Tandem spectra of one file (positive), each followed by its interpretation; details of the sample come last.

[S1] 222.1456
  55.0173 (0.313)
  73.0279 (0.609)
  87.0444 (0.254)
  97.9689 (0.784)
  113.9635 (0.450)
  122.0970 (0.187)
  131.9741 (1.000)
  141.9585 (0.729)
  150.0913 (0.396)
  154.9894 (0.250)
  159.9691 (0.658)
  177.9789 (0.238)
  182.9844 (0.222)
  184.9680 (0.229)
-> Best ion formula, uncertain: C13H20NO2+. Some main peaks are unassigned, so the spectrum may be mixed. Elutes at 279 s.

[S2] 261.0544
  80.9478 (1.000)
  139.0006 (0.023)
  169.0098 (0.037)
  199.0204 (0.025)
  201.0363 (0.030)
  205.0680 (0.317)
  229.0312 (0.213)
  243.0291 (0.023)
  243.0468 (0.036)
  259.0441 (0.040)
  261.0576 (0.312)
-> Ion C8H14NaO8+, likely [M+Na]+ of C8H14O8; structure open. Some main peaks are unassigned, so the spectrum may be mixed. Elutes at 61 s.

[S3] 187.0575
  67.0178 (0.428) C4H3O+
  68.9969 (0.104) C3HO2+
  84.9593 (0.052)
  113.0591 (0.031)
  115.0381 (0.115) C5H7O3+ (loss of C3H4O2)
  127.0387 (1.000) C6H7O3+ (loss of C2H4O2)
  128.0423 (0.071)
  137.0220 (0.022)
  138.9909 (0.035)
  141.0546 (0.062) C7H9O3+ (loss of CH2O2)
  155.0330 (0.035)
  169.0499 (0.074) C8H9O4+ (loss of H2O)
  173.0082 (0.034)
-> Ion C8H11O5+, likely [M+H]+ of C8H10O5; structure open. Elutes at 168 s.
Chance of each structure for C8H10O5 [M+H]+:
  methyl 2-(3-methoxy-5-oxo-2H-furan-2-yl)acetate, COC(=O)CC1OC(=O)C=C1OC, p=0.17
  Kjellmanianone, COC(=O)C1(O)CC(OC)=CC1=O, p=0.10
  COC(=O)C1CC(OC)=CC(=O)O1 (in silico), p=0.04
  methyl 2-(4-hydroxy-3-methyl-5-oxo-2H-furan-2-yl)acetate, COC(=O)CC1OC(=O)C(O)=C1C, p=0.04
  something else, p=0.65

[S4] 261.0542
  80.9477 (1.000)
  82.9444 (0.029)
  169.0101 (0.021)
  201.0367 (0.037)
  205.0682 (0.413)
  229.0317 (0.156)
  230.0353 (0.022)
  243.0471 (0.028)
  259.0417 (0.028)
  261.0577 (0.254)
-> Ion C8H14NaO8+, likely [M+Na]+ of C8H14O8; structure open. Some main peaks are unassigned, so the spectrum may be mixed. Elutes at 57 s.

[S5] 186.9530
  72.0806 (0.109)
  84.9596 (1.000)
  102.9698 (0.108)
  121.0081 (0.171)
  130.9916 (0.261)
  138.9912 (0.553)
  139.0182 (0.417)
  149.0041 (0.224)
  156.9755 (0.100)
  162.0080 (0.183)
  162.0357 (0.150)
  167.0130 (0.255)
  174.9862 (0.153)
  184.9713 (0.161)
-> Reads as calcium adduct ion (CaC8H3OS+). Elutes at 37 s.

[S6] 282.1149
  85.0284 (0.445) C4H5O2+
  113.0230 (1.000) C5H5O3+
  127.0386 (0.207) C6H7O3+
  141.0184 (0.361) C6H5O4+
  155.0336 (0.238) C7H7O4+
  156.0414 (0.209) C7H8O4+•
  159.0648 (0.830) C7H11O4+
  169.0138 (0.127) C7H5O5+
  171.0283 (0.124) C7H7O5+
  171.0650 (0.478) C8H11O4+
  183.0286 (0.168) C8H7O5+ (loss of C2H13NO3)
  187.0602 (0.207) C8H11O5+ (loss of C2H9NO3)
  201.0387 (0.166) C8H9O6+ (loss of C2H11NO2)
  215.0544 (0.287) C9H11O6+ (loss of CH9NO2)
-> Ion C10H20NO8+, likely [M+NH4]+ of C10H16O8; structure open. A better scan would help confirm this. Elutes at 306 s.

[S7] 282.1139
  75.0438 (0.180) C3H7O2+
  85.0284 (0.388) C4H5O2+
  113.0230 (1.000) C5H5O3+
  115.0390 (0.334) C5H7O3+
  127.0385 (0.233) C6H7O3+
  141.0182 (0.344) C6H5O4+
  143.0339 (0.281) C6H7O4+
  156.0414 (0.224) C7H8O4+•
  159.0650 (0.789) C7H11O4+
  171.0285 (0.688) C7H7O5+
  171.0654 (0.405) C8H11O4+
  183.0283 (0.199) C8H7O5+ (loss of C2H13NO3)
  201.0391 (0.182) C8H9O6+ (loss of C2H11NO2)
  215.0549 (0.318) C9H11O6+ (loss of CH9NO2)
-> Best ion formula, uncertain: C10H20NO8+. A better scan would help confirm this. Elutes at 303 s.

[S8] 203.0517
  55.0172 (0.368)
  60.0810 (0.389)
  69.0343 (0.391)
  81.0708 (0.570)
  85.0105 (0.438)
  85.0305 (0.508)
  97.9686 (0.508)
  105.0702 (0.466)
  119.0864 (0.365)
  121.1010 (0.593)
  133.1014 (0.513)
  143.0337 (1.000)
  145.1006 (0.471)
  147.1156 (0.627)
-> Best ion formula, uncertain: C8H11O6+. This spectrum alone may not be enough to confirm it. Some main peaks are unassigned, so the spectrum may be mixed. Elutes at 90 s.

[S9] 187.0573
  67.0176 (0.381) C4H3O+
  68.9969 (0.105) C3HO2+
  69.0332 (0.022)
  84.9594 (0.091)
  113.0594 (0.033)
  115.0386 (0.101) C5H7O3+ (loss of C3H4O2)
  118.0634 (0.024)
  127.0386 (1.000) C6H7O3+ (loss of C2H4O2)
  128.0417 (0.074)
  137.0233 (0.035)
  141.0543 (0.033)
  155.0338 (0.039)
  162.0072 (0.024)
  169.0490 (0.061) C8H9O4+ (loss of H2O)
-> Ion C8H11O5+, likely [M+H]+ of C8H10O5; structure open. A better scan would help confirm this. Elutes at 143 s.
Chance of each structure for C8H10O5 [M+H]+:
  methyl 2-(3-methoxy-5-oxo-2H-furan-2-yl)acetate, COC(=O)CC1OC(=O)C=C1OC, p=0.14
  Kjellmanianone, COC(=O)C1(O)CC(OC)=CC1=O, p=0.08
  COC(=O)C1CC(OC)=CC(=O)O1 (in silico), p=0.03
  methyl 2-(4-hydroxy-3-methyl-5-oxo-2H-furan-2-yl)acetate, COC(=O)CC1OC(=O)C(O)=C1C, p=0.03
  something else, p=0.72

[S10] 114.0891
  55.0547 (0.056) C4H7+ (loss of C2H5NO)
  68.9968 (0.140)
  69.0699 (0.168) C5H9+ (loss of CH3NO)
  70.0648 (0.063) C4H8N+ (loss of C2H4O)
  71.0290 (0.069)
  72.0809 (0.051) C4H10N+ (loss of C2H2O)
  79.0539 (0.342) C6H7+ (loss of H2O + NH3)
  80.0343 (0.151)
  86.0966 (0.053) C5H12N+ (loss of CO)
  89.0398 (0.049)
  95.0443 (0.067)
  96.0807 (0.090) C6H10N+ (loss of H2O)
  97.0083 (0.100)
  114.0915 (1.000) C6H12NO+ (precursor)
-> Ion C6H12NO+, likely [M+H]+ of C6H11NO; structure open. Elutes at 182 s.

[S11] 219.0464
  45.0335 (0.311) C2H5O+
  55.0176 (0.096) C3H3O+
  61.0281 (0.538) C2H5O2+
  71.0127 (1.000) C3H3O2+
  75.0439 (0.896) C3H7O2+
  87.0441 (0.318) C4H7O2+
  89.0236 (0.163) C3H5O3+
  103.0389 (0.571) C4H7O3+
  125.0016 (0.069)
  131.0332 (0.112) C5H7O4+ (loss of C3H4O3)
  148.0176 (0.078)
  158.0021 (0.096)
  159.0290 (0.507) C6H7O5+ (loss of C2H4O2)
  187.0226 (0.118)
-> Ion C8H11O7+, likely [M+H]+ of C8H10O7; structure open. Elutes at 119 s.

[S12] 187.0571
  47.0490 (0.037)
  67.0179 (0.426) C4H3O+
  68.9971 (0.109) C3HO2+
  84.9597 (0.123)
  113.0598 (0.038)
  115.0385 (0.106) C5H7O3+ (loss of C3H4O2)
  127.0389 (1.000) C6H7O3+ (loss of C2H4O2)
  128.0424 (0.072)
  138.9916 (0.125)
  139.0175 (0.035)
  141.0547 (0.070) C7H9O3+ (loss of CH2O2)
  155.0347 (0.034)
  162.0074 (0.049)
  169.0491 (0.103) C8H9O4+ (loss of H2O)
-> Best ion formula, uncertain: C8H11O5+. A better scan would help confirm this. Elutes at 135 s.
Chance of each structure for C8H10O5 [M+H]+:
  methyl 2-(3-methoxy-5-oxo-2H-furan-2-yl)acetate, COC(=O)CC1OC(=O)C=C1OC, p=0.11
  Kjellmanianone, COC(=O)C1(O)CC(OC)=CC1=O, p=0.06
  COC(=O)C1CC(OC)=CC(=O)O1 (in silico), p=0.03
  something else, p=0.80

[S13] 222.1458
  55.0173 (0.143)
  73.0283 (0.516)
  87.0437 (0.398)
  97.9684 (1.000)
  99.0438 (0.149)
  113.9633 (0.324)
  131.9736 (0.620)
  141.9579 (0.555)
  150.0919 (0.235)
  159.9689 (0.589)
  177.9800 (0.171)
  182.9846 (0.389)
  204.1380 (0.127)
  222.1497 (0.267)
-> Best ion formula, uncertain: C13H20NO2+. Some main peaks are unassigned, so the spectrum may be mixed. Elutes at 277 s.

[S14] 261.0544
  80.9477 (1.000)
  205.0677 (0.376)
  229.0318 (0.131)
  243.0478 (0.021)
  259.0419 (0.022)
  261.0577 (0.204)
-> Ion C8H14NaO8+, likely [M+Na]+ of C8H14O8; structure open. Some main peaks are unassigned, so the spectrum may be mixed. Elutes at 53 s.

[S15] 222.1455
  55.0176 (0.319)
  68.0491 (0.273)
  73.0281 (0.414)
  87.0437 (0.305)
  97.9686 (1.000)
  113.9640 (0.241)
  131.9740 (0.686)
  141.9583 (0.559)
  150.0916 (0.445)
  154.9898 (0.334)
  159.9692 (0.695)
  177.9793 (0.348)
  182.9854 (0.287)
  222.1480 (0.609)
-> Best ion formula, uncertain: C13H20NO2+. Some main peaks are unassigned, so the spectrum may be mixed. Elutes at 282 s.

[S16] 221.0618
  45.0337 (0.078) C2H5O+
  55.0177 (0.481) C3H3O+
  61.0280 (0.051) C2H5O2+
  71.0131 (0.057) C3H3O2+
  73.0282 (1.000) C3H5O2+
  75.0439 (0.071) C3H7O2+
  87.0443 (0.588) C4H7O2+
  91.0393 (0.043) C3H7O3+
  97.9685 (0.080)
  103.0389 (0.070) C4H7O3+
  105.0545 (0.067) C4H9O3+
  131.9761 (0.041)
  141.9584 (0.048)
  184.9685 (0.072)
-> Best ion formula, uncertain: C8H13O7+. A better scan would help confirm this. Elutes at 255 s.

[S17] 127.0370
  55.0551 (0.058) C4H7+ (loss of C2O3)
  67.0174 (1.000) C4H3O+ (loss of C2H4O2)
  72.9374 (0.110)
  78.9967 (0.076)
  82.0656 (0.086)
  85.0273 (0.073)
  88.9817 (0.059)
  90.9479 (0.065)
  97.0078 (0.470)
  99.0134 (0.059)
  108.9586 (0.066)
  111.0917 (0.064)
  120.0248 (0.064)
  127.0393 (0.262) C6H7O3+ (precursor)
-> Best ion formula, uncertain: C6H7O3+. Elutes at 167 s.

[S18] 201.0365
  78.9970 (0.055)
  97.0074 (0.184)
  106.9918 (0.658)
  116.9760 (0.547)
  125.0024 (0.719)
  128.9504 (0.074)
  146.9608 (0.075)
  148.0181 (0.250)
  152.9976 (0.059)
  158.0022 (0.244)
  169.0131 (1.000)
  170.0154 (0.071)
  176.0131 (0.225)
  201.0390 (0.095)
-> Best ion formula, uncertain: C8H9O6+. This spectrum alone may not be enough to confirm it. Some main peaks are unassigned, so the spectrum may be mixed. Elutes at 276 s.

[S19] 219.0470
  45.0335 (0.275) C2H5O+
  61.0283 (0.387) C2H5O2+
  71.0127 (0.755) C3H3O2+
  75.0440 (1.000) C3H7O2+
  87.0443 (0.292) C4H7O2+
  89.0235 (0.113) C3H5O3+
  103.0387 (0.601) C4H7O3+
  106.9917 (0.098)
  125.0022 (0.095)
  131.0338 (0.103) C5H7O4+ (loss of C3H4O3)
  158.0027 (0.105)
  159.0286 (0.452) C6H7O5+ (loss of C2H4O2)
  176.0128 (0.121)
  187.0236 (0.133) C7H7O6+ (loss of CH4O)
-> Ion C8H11O7+, likely [M+H]+ of C8H10O7; structure open. Elutes at 123 s.

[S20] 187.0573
  67.0178 (0.350) C4H3O+
  68.9969 (0.070) C3HO2+
  84.9597 (0.111)
  99.0433 (0.022)
  113.0594 (0.049) C6H9O2+ (loss of C2H2O3)
  115.0381 (0.124) C5H7O3+ (loss of C3H4O2)
  127.0389 (1.000) C6H7O3+ (loss of C2H4O2)
  128.0418 (0.070)
  138.9915 (0.048)
  141.0546 (0.063) C7H9O3+ (loss of CH2O2)
  155.0334 (0.033)
  162.0085 (0.050)
  169.0491 (0.062) C8H9O4+ (loss of H2O)
  173.0084 (0.028)
-> Ion C8H11O5+, likely [M+H]+ of C8H10O5; structure open. Elutes at 144 s.
Chance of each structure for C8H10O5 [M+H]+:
  methyl 2-(3-methoxy-5-oxo-2H-furan-2-yl)acetate, COC(=O)CC1OC(=O)C=C1OC, p=0.17
  Kjellmanianone, COC(=O)C1(O)CC(OC)=CC1=O, p=0.10
  COC(=O)C1CC(OC)=CC(=O)O1 (in silico), p=0.04
  methyl 2-(4-hydroxy-3-methyl-5-oxo-2H-furan-2-yl)acetate, COC(=O)CC1OC(=O)C(O)=C1C, p=0.04
  something else, p=0.65

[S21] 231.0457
  47.0485 (0.120) C2H7O+
  68.9972 (0.261) C3HO2+
  75.0441 (0.181) C3H7O2+
  97.9685 (0.197)
  113.0223 (0.095)
  113.9632 (0.088)
  115.0390 (1.000) C5H7O3+
  131.9745 (0.158)
  141.9576 (0.151)
  143.0343 (0.228) C6H7O4+ (loss of C3H4O3)
  159.9696 (0.154)
  171.0293 (0.411) C7H7O5+ (loss of C2H4O2)
  181.9511 (0.100)
  183.9122 (0.089)
-> Best ion formula, uncertain: C9H11O7+. This spectrum alone may not be enough to confirm it. Elutes at 238 s.

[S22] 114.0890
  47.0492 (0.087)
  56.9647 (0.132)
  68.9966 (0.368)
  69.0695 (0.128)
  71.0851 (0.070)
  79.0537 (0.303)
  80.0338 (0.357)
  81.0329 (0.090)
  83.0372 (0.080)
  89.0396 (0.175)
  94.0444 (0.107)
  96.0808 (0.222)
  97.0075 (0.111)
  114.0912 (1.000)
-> Composition C6H12NO+; not identified further. Elutes at 163 s.

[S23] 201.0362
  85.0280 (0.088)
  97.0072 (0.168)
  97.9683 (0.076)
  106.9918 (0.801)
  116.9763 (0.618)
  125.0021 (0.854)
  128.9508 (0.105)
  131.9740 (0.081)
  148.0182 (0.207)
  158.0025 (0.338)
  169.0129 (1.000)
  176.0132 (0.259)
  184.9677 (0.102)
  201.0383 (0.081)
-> Best ion formula, uncertain: C8H9O6+. This spectrum alone may not be enough to confirm it. Some main peaks are unassigned, so the spectrum may be mixed. Elutes at 272 s.

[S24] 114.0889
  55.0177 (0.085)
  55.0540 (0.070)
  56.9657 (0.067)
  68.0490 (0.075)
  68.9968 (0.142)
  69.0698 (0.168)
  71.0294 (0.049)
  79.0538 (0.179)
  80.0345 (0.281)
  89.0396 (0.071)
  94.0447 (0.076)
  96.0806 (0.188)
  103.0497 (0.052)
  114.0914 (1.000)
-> Composition C6H12NO+; not identified further. Elutes at 178 s.

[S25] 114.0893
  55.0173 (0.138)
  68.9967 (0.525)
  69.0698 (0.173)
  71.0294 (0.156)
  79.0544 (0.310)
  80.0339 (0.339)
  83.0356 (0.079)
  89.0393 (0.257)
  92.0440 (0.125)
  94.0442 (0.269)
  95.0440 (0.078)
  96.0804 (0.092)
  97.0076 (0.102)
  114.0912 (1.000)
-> Composition C6H12NO+; not identified further. Some main peaks are unassigned, so the spectrum may be mixed. Elutes at 165 s.

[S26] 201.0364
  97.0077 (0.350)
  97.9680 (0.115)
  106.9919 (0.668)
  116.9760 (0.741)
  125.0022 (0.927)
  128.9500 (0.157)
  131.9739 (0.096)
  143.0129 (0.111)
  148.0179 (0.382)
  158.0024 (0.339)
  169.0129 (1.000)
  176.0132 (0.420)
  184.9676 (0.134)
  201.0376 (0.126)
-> Best ion formula, uncertain: C8H9O6+. This spectrum alone may not be enough to confirm it. Some main peaks are unassigned, so the spectrum may be mixed. Elutes at 264 s.

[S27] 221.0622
  45.0335 (0.093) C2H5O+
  55.0178 (0.686) C3H3O+
  71.0122 (0.176) C3H3O2+
  73.0282 (1.000) C3H5O2+
  75.0436 (0.125) C3H7O2+
  87.0442 (0.767) C4H7O2+
  97.9681 (0.166)
  103.0389 (0.089) C4H7O3+
  105.0543 (0.128) C4H9O3+
  148.0179 (0.090)
  159.0289 (0.092) C6H7O5+ (loss of C2H6O2)
  159.9683 (0.083)
  169.0135 (0.096) C7H5O5+ (loss of CH8O2)
  184.9688 (0.121)
-> Best ion formula, uncertain: C8H13O7+. A better scan would help confirm this. Elutes at 260 s.

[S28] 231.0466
  47.0491 (0.144) C2H7O+
  53.0025 (0.046) C3HO+
  68.9970 (0.311) C3HO2+
  69.0333 (0.034)
  75.0437 (0.230) C3H7O2+
  85.0291 (0.034)
  93.0698 (0.040)
  99.0441 (0.098) C5H7O2+
  115.0387 (1.000) C5H7O3+
  116.0421 (0.050)
  143.0343 (0.221) C6H7O4+ (loss of C3H4O3)
  155.0353 (0.032)
  171.0290 (0.312) C7H7O5+ (loss of C2H4O2)
  172.0361 (0.048)
-> Ion C9H11O7+, likely [M+H]+ of C9H10O7; structure open. A better scan would help confirm this. Elutes at 330 s.
Chance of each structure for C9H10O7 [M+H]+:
  dimethyl (2S)-4-methoxy-5-oxo-2H-furan-2,3-dicarboxylate, COC(=O)C1=C(OC)C(=O)OC1C(=O)OC, p=0.10
  something else, p=0.90

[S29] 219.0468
  45.0333 (0.218) C2H5O+
  55.0170 (0.132) C3H3O+
  61.0282 (0.417) C2H5O2+
  71.0123 (0.642) C3H3O2+
  75.0440 (1.000) C3H7O2+
  87.0446 (0.271) C4H7O2+
  103.0396 (0.552) C4H7O3+
  116.9762 (0.114)
  125.0018 (0.154)
  148.0174 (0.125)
  158.0028 (0.135)
  159.0293 (0.493) C6H7O5+ (loss of C2H4O2)
  176.0135 (0.135)
  217.1059 (0.153)
-> Ion C8H11O7+, likely [M+H]+ of C8H10O7; structure open. A better scan would help confirm this. Elutes at 94 s.

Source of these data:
Source: Taonia atomaria
MS platform: LCMS q-TOF
Sample metadata: material: thallus surface; extract: methanol surface dip (5 s)
Study: Taonia atomaria intrathallE project LCMS pos
Repository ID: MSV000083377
